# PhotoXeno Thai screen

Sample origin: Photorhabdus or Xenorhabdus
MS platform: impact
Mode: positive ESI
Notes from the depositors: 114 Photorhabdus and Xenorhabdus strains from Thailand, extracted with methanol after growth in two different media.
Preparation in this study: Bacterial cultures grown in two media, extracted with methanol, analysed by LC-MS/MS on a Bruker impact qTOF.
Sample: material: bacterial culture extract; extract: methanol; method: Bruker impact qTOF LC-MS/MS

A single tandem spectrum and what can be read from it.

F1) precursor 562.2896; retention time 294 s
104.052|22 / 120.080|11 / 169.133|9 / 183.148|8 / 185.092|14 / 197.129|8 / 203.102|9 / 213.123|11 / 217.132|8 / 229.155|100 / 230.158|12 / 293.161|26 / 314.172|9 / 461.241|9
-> Likely formula C24H43N5O8S ([M+H]+, ion C24H44N5O8S+). Estimated probability 0.82.
Annotated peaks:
217.132 = C13H17N2O+
203.102 = C8H15N2O4+
197.129 = C15H17+
185.092 = C8H13N2O3+
183.148 = C10H19N2O+
169.133 = C9H17N2O+
104.052 = C4H10NS+
